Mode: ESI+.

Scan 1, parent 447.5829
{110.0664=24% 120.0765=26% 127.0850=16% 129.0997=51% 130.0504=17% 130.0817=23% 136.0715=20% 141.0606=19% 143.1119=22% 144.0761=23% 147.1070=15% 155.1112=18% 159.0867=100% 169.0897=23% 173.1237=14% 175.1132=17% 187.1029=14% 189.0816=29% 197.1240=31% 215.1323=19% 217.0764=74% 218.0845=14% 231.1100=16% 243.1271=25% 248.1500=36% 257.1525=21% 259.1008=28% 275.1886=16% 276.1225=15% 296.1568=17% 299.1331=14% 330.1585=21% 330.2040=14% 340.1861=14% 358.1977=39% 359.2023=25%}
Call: Low-mass fragments fit 144.0761 C5H10N3O2+, 130.0504 C5H8NO3+. RT 153 s.

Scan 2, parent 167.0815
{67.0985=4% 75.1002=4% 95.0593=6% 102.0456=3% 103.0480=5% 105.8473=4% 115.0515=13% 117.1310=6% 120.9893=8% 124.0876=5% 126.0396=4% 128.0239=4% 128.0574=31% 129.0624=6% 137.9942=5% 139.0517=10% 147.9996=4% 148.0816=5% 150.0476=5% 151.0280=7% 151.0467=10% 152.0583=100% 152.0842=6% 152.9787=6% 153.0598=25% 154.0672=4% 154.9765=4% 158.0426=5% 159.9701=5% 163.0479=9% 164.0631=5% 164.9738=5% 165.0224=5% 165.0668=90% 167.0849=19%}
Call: Tentative composition C8H11N2O2+. RT 186 s.

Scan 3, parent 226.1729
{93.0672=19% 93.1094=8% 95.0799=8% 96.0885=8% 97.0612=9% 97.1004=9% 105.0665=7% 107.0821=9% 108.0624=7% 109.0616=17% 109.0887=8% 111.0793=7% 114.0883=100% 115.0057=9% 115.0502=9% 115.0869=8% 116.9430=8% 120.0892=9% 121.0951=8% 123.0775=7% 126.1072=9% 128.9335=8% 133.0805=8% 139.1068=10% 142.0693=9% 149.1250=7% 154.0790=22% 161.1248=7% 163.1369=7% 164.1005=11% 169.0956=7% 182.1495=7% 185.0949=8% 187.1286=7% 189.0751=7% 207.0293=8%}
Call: Not annotated. RT 208 s.

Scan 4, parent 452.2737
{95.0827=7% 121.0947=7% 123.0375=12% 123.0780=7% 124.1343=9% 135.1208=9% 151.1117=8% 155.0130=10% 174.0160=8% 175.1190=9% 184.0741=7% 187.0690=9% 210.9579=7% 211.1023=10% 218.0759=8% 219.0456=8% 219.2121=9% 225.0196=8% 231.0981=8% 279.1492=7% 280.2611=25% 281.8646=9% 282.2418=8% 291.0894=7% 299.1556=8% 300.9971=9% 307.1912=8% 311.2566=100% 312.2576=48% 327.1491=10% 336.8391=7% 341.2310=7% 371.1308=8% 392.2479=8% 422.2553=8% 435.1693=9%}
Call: Fragments: 311.2566 C19H35O3+, 307.1912 C18H27O4+, 282.2418 C17H32NO2+, 231.0981 C7H20O6P+, 219.2121 C16H27+, 174.0160 C2H9NO6P+. Tentative composition C21H43NO7P+. Likely class: Glycerophospholipids. (p = 0.76). RT 314 s.

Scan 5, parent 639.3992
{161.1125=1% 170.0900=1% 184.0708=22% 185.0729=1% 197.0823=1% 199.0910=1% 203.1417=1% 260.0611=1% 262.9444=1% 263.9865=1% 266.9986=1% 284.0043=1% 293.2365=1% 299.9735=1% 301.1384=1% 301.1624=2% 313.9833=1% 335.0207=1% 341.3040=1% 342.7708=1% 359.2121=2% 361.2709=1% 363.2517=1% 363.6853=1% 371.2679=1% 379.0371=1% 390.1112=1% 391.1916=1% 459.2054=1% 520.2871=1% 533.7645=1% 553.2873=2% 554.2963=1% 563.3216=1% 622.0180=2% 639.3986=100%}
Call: Tentative composition C30H60N2O10P+. This scan alone may not settle the call. RT 406 s.

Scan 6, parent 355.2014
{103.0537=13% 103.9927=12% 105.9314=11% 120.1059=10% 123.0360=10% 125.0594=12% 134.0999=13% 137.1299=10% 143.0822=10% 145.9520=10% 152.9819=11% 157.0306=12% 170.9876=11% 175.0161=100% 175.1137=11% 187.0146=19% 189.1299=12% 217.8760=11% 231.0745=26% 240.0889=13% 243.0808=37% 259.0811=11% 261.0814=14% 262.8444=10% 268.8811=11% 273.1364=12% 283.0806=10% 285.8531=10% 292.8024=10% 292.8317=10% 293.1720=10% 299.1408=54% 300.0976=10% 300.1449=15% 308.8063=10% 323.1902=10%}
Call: Precursor loses C4H8 to 299.1408. Low-mass fragments fit 103.0537 C8H7+. RT 430 s.

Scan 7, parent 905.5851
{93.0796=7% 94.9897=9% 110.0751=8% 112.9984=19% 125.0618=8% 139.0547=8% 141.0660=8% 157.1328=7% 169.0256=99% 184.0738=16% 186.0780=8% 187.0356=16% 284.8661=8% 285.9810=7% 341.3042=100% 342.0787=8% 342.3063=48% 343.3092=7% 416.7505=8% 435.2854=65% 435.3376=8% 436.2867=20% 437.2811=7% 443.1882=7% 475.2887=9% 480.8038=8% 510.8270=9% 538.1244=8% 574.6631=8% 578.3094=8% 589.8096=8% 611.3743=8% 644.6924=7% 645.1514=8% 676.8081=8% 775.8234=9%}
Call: Tentative composition C44H91O14P2+. This scan alone may not settle the call. (p = 0.90). RT 469 s.

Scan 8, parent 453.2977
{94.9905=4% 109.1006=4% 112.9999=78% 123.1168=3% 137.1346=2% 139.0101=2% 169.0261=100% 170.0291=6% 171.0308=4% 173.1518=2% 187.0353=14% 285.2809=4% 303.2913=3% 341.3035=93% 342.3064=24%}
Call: Fragment formulas: 341.3035 C21H41O3+, 169.0261 C4H10O5P+. [M+H]+ of C22H45O7P; a weak lead is CCCCCCCCCCCCCCCCCC(=O)OCC(O)COP(=O)(O)OC or something close to it. Likely class: Glycerophospholipids. (p = 0.53). RT 470 s.
Ranked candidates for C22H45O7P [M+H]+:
CCCCCCCCCCCCCCCCCC(=O)OCC(O)COP(=O)(O)OC: 0.39
CCCCCCCCCCCCCCCCCC(=O)OC(CO)COP(=O)(O)OC (in silico): 0.03
other: 0.58

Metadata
Source: Homo sapiens
Mass spectrometer: maXis
Sample: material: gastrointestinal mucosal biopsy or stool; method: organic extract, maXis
Data set: Human dataset
